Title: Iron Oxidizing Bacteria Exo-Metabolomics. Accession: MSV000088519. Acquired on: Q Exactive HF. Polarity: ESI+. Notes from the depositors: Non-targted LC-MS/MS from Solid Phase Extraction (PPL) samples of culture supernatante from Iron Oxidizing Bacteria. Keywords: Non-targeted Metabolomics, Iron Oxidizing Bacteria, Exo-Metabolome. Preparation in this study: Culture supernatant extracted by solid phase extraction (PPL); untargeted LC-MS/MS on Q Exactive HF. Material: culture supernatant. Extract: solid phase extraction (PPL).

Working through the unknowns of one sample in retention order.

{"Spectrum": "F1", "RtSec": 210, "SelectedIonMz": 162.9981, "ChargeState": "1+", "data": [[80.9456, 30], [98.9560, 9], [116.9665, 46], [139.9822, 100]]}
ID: Likely inorganic or metal-containing ion. Estimated probability 0.80.

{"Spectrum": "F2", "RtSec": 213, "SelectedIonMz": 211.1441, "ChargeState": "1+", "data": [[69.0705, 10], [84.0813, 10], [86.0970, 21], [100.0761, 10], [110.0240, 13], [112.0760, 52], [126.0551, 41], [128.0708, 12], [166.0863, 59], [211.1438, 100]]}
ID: Ion C11H19N2O2+, likely [M+H]+ of C11H18N2O2; structure open. Estimated probability 0.90.
Peak formulas, by exact mass: 69.0705 C5H9+ loss of C6H10N2O2 | 84.0813 C5H10N+ loss of C6H9NO2 | 86.0970 C5H12N+ loss of C6H7NO2 | 100.0761 C5H10NO+ loss of C6H9NO | 110.0240 C5H4NO2+ loss of C6H15N | 112.0760 C6H10NO+ loss of C5H9NO | 126.0551 C6H8NO2+ loss of C5H11N | 128.0708 C6H10NO2+ loss of C5H9N | 166.0863 C9H12NO2+ loss of C2H7N | 211.1438 C11H19N2O2+ (precursor)

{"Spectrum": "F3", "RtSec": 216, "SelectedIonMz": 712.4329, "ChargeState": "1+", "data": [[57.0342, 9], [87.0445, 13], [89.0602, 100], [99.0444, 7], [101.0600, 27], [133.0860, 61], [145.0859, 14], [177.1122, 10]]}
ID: Fragments with one fitting formula: 145.0859 C7H13O3+, 133.0860 C6H13O3+, 101.0600 C5H9O2+, 99.0444 C5H7O2+, 89.0602 C4H9O2+, 87.0445 C4H7O2+.

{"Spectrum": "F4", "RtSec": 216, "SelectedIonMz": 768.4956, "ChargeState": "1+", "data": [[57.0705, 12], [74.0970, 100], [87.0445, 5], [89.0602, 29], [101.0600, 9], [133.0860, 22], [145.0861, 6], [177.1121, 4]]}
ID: Fragments with one fitting formula: 145.0861 C7H13O3+, 133.0860 C6H13O3+, 101.0600 C5H9O2+, 89.0602 C4H9O2+, 74.0970 C4H12N+, 57.0705 C4H9+.

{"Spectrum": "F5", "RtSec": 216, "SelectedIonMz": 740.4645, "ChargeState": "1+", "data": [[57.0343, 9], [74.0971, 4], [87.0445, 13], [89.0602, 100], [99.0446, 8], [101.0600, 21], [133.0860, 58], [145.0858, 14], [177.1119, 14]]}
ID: [M+NH4]+ of C32H66O17; probably HO-PEG16-OH, OCCOCCOCCOCCOCCOCCOCCOCCOCCOCCOCCOCCOCCOCCOCCOCCO or a near isomer. Class: Organooxygen compounds. Estimated probability 0.88.
Peak formulas, by exact mass: 57.0343 C3H5O+ | 87.0445 C4H7O2+ | 89.0602 C4H9O2+ | 99.0446 C5H7O2+ | 101.0600 C5H9O2+ | 133.0860 C6H13O3+ | 145.0858 C7H13O3+ | 177.1119 C8H17O4+
Possible structures for C32H66O17 [M+NH4]+ (probability): HO-PEG16-OH, OCCOCCOCCOCCOCCOCCOCCOCCOCCOCCOCCOCCOCCOCCOCCOCCO (40%) | none of these (60%)

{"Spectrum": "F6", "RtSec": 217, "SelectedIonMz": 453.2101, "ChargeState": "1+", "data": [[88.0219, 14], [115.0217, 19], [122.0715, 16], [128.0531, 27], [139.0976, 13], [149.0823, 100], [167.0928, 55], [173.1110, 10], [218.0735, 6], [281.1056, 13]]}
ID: Fragments with one fitting formula: 167.0928 C7H11N4O+, 149.0823 C7H9N4+, 122.0715 C6H8N3+.

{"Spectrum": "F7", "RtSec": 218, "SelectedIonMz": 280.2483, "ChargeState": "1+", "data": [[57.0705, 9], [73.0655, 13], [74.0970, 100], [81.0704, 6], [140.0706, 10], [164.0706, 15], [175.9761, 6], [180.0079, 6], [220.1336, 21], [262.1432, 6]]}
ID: Fragments with one fitting formula: 74.0970 C4H12N+, 57.0705 C4H9+.

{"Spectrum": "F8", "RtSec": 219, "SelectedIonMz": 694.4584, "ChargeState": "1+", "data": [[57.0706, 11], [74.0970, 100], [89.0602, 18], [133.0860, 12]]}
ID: Fragments with one fitting formula: 133.0860 C6H13O3+, 89.0602 C4H9O2+, 74.0970 C4H12N+.

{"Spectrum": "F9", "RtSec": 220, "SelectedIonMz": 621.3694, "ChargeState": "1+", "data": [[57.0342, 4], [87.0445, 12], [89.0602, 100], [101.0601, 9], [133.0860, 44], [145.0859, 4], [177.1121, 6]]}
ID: Ion formula probably C27H57O15+. Estimated probability 0.89.
Peak formulas, by exact mass: 57.0342 C3H5O+ | 87.0445 C4H7O2+ | 89.0602 C4H9O2+ | 101.0601 C5H9O2+ | 133.0860 C6H13O3+ | 145.0859 C7H13O3+ | 177.1121 C8H17O4+

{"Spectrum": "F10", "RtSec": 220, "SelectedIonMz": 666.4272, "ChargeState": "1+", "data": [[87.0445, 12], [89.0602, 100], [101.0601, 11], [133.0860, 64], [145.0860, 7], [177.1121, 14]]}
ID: Ion C29H64NO15+, likely [M+NH4]+ of C29H60O15; structure open. Class: Organooxygen compounds. Estimated probability 0.82.
Peak formulas, by exact mass: 87.0445 C4H7O2+ | 89.0602 C4H9O2+ | 101.0601 C5H9O2+ | 133.0860 C6H13O3+ | 145.0860 C7H13O3+ | 177.1121 C8H17O4+
Possible structures for C29H60O15 [M+NH4]+ (probability): COCCOCCOCCOCCOCCOCCOCCOCCOCCOCCOCCOCCOCCOCCO (16%) | OCCOCCOCCOCCOCCOCCOCCCOCCOCCOCCOCCOCCOCCOCCO (in silico) (6%) | none of these (78%)

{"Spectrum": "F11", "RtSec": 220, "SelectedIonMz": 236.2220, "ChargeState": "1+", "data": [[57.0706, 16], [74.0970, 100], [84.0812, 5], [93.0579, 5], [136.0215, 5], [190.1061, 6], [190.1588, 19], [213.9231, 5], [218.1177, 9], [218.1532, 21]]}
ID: Ion formula probably C12H30NO3+. This spectrum alone may not be enough to confirm it. Estimated probability 0.80.
Peak formulas, by exact mass: 57.0706 C4H9+ loss of C8H21NO3

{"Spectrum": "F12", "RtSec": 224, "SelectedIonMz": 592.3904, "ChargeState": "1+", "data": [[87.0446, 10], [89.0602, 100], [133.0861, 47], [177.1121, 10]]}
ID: Ion C26H58NO13+, likely [M+NH4]+ of C26H54O13; structure open. Estimated probability 0.76.
Peak formulas, by exact mass: 87.0446 C4H7O2+ | 89.0602 C4H9O2+ | 133.0861 C6H13O3+ | 177.1121 C8H17O4+
Possible structures for C26H54O13 [M+NH4]+ (probability): CCOCCOCCOCCOCCOCCOCCOCCOCCOCCOCCOCCOCCO (43%) | OCCOCCOCCOCCOCCOCCCCOCCOCCOCCOCCOCCOCCO (5%) | none of these (52%)

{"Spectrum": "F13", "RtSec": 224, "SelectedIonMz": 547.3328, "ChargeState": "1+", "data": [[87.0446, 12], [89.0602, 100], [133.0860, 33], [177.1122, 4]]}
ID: Likely dodecaethylene glycol, OCCOCCOCCOCCOCCOCCOCCOCCOCCOCCOCCOCCO (C24H50O13, [M+H]+). Estimated probability 0.84.
Peak formulas, by exact mass: 87.0446 C4H7O2+ | 89.0602 C4H9O2+ | 133.0860 C6H13O3+ | 177.1122 C8H17O4+
Possible structures for C24H50O13 [M+H]+ (probability): dodecaethylene glycol, OCCOCCOCCOCCOCCOCCOCCOCCOCCOCCOCCOCCO (84%) | none of these (16%)

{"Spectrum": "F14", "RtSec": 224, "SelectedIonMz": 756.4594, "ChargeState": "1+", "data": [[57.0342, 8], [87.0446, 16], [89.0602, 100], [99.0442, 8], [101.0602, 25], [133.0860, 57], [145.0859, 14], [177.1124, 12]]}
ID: Fragments with one fitting formula: 145.0859 C7H13O3+, 133.0860 C6H13O3+, 101.0602 C5H9O2+, 99.0442 C5H7O2+, 89.0602 C4H9O2+, 87.0446 C4H7O2+.

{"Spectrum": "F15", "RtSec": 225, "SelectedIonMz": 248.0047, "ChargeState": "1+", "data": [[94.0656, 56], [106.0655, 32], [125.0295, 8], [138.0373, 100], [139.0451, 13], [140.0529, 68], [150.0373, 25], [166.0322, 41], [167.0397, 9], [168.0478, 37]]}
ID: Ion C8H10NO4S2+, likely [M+H]+ of C8H9NO4S2; structure open. Estimated probability 0.75.
Peak formulas, by exact mass: 94.0656 C6H8N+ loss of C2H2O4S2 | 106.0655 C7H8N+ loss of CH2O4S2 | 138.0373 C7H8NS+ loss of CH2O4S | 139.0451 C7H9NS+• | 140.0529 C7H10NS+ loss of CO4S | 150.0373 C8H8NS+ loss of H2O4S | 166.0322 C8H8NOS+ loss of H2O3S | 168.0478 C8H10NOS+ loss of SO3
Possible structures for C8H9NO4S2 [M+H]+ (probability): CN(C=O)c1ccccc1SS(=O)(=O)O (in silico) (12%) | none of these (88%)

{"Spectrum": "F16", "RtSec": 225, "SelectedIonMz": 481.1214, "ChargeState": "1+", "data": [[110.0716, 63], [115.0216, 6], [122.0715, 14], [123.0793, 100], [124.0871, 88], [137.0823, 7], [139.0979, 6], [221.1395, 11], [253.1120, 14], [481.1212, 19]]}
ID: Fragments with one fitting formula: 139.0979 C6H11N4+, 137.0823 C6H9N4+, 124.0871 C6H10N3+, 122.0715 C6H8N3+, 110.0716 C5H8N3+. Ranked ion formulas (unconfirmed): C20H25N4O6S2+ 0.14.

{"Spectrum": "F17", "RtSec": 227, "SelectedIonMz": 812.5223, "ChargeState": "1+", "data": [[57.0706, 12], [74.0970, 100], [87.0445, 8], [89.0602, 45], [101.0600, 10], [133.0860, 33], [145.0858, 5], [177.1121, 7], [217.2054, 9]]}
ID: Ion formula probably C36H78NO18+. This spectrum alone may not be enough to confirm it. Estimated probability 0.71.
Peak formulas, by exact mass: 57.0706 C4H9+ | 87.0445 C4H7O2+ | 89.0602 C4H9O2+ | 101.0600 C5H9O2+ | 133.0860 C6H13O3+ | 145.0858 C7H13O3+ | 177.1121 C8H17O4+

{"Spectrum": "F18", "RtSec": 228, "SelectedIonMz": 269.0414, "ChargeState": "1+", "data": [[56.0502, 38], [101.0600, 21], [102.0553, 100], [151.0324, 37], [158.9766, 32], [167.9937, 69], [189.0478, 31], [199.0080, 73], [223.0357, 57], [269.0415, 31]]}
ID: Tentatively 2-amino-4-(1,3-benzothiazol-2-ylsulfanyl)butanoic acid, NC(CCSc1nc2ccccc2s1)C(=O)O or a related isomer (C11H12N2O2S2, [M+H]+). Estimated probability 0.51.
Peak formulas, by exact mass: 56.0502 C3H6N+ | 101.0600 C5H9O2+ loss of C6H4N2S2 | 102.0553 C4H8NO2+ loss of C7H5NS2 | 151.0324 C7H7N2S+ loss of C4H6O2S | 167.9937 C7H6NS2+ loss of C4H7NO2 | 189.0478 C10H9N2S+ loss of CH4O2S | 223.0357 C10H11N2S2+ loss of CH2O2 | 269.0415 C11H13N2O2S2+ (precursor)
Possible structures for C11H12N2O2S2 [M+H]+ (probability): 2-amino-4-(1,3-benzothiazol-2-ylsulfanyl)butanoic acid, NC(CCSc1nc2ccccc2s1)C(=O)O (37%) | none of these (63%)

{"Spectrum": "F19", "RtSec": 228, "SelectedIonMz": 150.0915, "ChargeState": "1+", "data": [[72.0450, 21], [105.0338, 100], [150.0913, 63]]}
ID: [M+H]+ of C9H11NO; best candidate, uncertain: N,N-dimethylbenzamide, CN(C)C(=O)c1ccccc1. Estimated probability 0.52.
Peak formulas, by exact mass: 72.0450 C3H6NO+ loss of C6H6 | 105.0338 C7H5O+ loss of C2H7N | 150.0913 C9H12NO+ (precursor)
Possible structures for C9H11NO [M+H]+ (probability): N,N-dimethylbenzamide, CN(C)C(=O)c1ccccc1 (52%) | none of these (48%)

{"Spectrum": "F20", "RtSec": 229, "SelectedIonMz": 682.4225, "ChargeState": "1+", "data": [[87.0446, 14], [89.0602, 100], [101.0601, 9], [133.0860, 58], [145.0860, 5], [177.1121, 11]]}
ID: Ion C29H64NO16+, likely [M+NH4]+ of C29H60O16; structure open. Estimated probability 0.79.
Peak formulas, by exact mass: 87.0446 C4H7O2+ | 89.0602 C4H9O2+ | 101.0601 C5H9O2+ | 133.0860 C6H13O3+ | 145.0860 C7H13O3+ | 177.1121 C8H17O4+
Possible structures for C29H60O16 [M+NH4]+ (probability): OCCOCCOCCOCCOCCOCCOCCOCC(O)COCCOCCOCCOCCOCCOCCO (in silico) (9%) | COC(O)COCCOCCOCCOCCOCCOCCOCCOCCOCCOCCOCCOCCOCCO (5%) | OCCOCCOCCOCCOCCOCCOCC(O)CC(O)COCCOCCOCCOCCOCCOCCO (in silico) (3%) | none of these (83%)

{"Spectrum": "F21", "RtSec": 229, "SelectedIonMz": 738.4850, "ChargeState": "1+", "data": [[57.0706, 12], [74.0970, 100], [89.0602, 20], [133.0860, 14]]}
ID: Fragments with one fitting formula: 133.0860 C6H13O3+, 89.0602 C4H9O2+, 74.0970 C4H12N+.

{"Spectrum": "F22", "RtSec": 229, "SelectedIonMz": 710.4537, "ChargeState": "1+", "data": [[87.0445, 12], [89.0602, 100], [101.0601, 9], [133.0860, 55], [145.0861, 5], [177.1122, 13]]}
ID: Ion C31H68NO16+, likely [M+NH4]+ of C31H64O16; structure open. Class: Organooxygen compounds. Estimated probability 0.85.
Peak formulas, by exact mass: 87.0445 C4H7O2+ | 89.0602 C4H9O2+ | 101.0601 C5H9O2+ | 133.0860 C6H13O3+ | 145.0861 C7H13O3+ | 177.1122 C8H17O4+
Possible structures for C31H64O16 [M+NH4]+ (probability): COCCOCCOCCOCCOCCOCCOCCOCCOCCOCCOCCOCCOCCOCCOCCO (15%) | OCCOCCOCCOCCOCCOCCOCCCOCCOCCOCCOCCOCCOCCOCCOCCO (in silico) (3%) | CC(COCCOCCOCCOCCOCCOCCOCCO)OCCOCCOCCOCCOCCOCCOCCO (in silico) (3%) | OCCOCCOCCOCCOCCOCCOCCOCCCOCCOCCOCCOCCOCCOCCOCCO (in silico) (3%) | none of these (76%)

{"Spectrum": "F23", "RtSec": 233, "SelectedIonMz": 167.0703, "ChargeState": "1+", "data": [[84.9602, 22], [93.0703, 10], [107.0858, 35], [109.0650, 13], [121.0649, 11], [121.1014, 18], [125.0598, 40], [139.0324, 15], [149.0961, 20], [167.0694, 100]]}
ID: Ion C9H11O3+, likely [M+H]+ of C9H10O3; structure open. Estimated probability 0.72.
Peak formulas, by exact mass: 93.0703 C7H9+ loss of C2H2O3 | 109.0650 C7H9O+ loss of C2H2O2 | 121.0649 C8H9O+ loss of CH2O2 | 125.0598 C7H9O2+ loss of C2H2O | 167.0694 C9H11O3+ (precursor)

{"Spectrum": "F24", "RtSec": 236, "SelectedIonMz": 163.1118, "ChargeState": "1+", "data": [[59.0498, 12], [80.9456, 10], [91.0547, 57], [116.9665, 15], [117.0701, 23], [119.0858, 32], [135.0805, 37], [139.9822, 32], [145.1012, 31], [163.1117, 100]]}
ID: Ion C11H15O+, likely [M+H]+ of C11H14O; structure open. Estimated probability 0.75.
Peak formulas, by exact mass: 59.0498 C3H7O+ loss of C8H8 | 91.0547 C7H7+ loss of C4H8O | 117.0701 C9H9+ loss of C2H6O | 119.0858 C9H11+ loss of C2H4O | 135.0805 C9H11O+ loss of C2H4 | 145.1012 C11H13+ loss of H2O | 163.1117 C11H15O+ (precursor)

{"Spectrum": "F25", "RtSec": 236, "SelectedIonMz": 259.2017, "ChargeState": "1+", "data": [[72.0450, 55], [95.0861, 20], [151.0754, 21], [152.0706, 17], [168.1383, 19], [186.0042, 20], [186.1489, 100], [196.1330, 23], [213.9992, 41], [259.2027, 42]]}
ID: Losses from the precursor: C3H9NO2 to 168.1383. Fragments with one fitting formula: 168.1383 C10H18NO+, 95.0861 C7H11+, 72.0450 C3H6NO+.

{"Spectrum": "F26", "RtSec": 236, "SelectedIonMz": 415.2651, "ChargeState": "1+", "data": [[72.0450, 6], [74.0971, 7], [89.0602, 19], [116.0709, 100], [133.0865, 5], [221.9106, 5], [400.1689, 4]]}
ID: Fragments with one fitting formula: 116.0709 C5H10NO2+, 89.0602 C4H9O2+, 72.0450 C3H6NO+. Ranked ion formulas (unconfirmed): C17H39N2O9+ 0.11.

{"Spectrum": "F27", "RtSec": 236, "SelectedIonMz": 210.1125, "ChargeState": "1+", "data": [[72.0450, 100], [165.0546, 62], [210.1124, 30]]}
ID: [M+H]+ of C11H15NO3; best candidate, uncertain: 3,4-dimethoxy-N,N-dimethylbenzamide, COc1ccc(C(=O)N(C)C)cc1OC. Estimated probability 0.53.
Peak formulas, by exact mass: 72.0450 C3H6NO+ loss of C8H10O2 | 165.0546 C9H9O3+ loss of C2H7N | 210.1124 C11H16NO3+ (precursor)
Possible structures for C11H15NO3 [M+H]+ (probability): 3,4-dimethoxy-N,N-dimethylbenzamide, COc1ccc(C(=O)N(C)C)cc1OC (53%) | none of these (47%)

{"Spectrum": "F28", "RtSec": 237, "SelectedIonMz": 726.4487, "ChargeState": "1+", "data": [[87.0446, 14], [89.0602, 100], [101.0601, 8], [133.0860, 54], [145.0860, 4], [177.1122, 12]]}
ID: Ion C31H68NO17+, likely [M+NH4]+ of C31H64O17; structure open. Class: Glycerolipids. Estimated probability 0.81.
Peak formulas, by exact mass: 87.0446 C4H7O2+ | 89.0602 C4H9O2+ | 101.0601 C5H9O2+ | 133.0860 C6H13O3+ | 145.0860 C7H13O3+ | 177.1122 C8H17O4+
Possible structures for C31H64O17 [M+NH4]+ (probability): OCCOCCOCCOCCOCCOCCOCCOCC(O)COCCOCCOCCOCCOCCOCCOCCO (in silico) (7%) | OCCOCCOCCOCCOCCOCCOCCOCCOCC(O)COCCOCCOCCOCCOCCOCCO (in silico) (3%) | none of these (90%)

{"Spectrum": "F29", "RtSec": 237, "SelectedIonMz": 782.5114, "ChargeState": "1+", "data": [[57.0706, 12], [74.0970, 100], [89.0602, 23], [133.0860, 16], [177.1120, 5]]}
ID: Fragments with one fitting formula: 133.0860 C6H13O3+, 89.0602 C4H9O2+, 74.0970 C4H12N+.

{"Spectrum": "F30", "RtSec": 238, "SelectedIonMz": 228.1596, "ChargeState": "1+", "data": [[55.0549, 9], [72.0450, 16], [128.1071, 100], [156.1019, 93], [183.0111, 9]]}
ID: Ion C12H22NO3+, likely [M+H]+ of C12H21NO3; structure open. Estimated probability 0.86.
Peak formulas, by exact mass: 55.0549 C4H7+ loss of C8H15NO3 | 72.0450 C3H6NO+ loss of C9H16O2 | 128.1071 C7H14NO+ loss of C5H8O2 | 156.1019 C8H14NO2+ loss of C4H8O
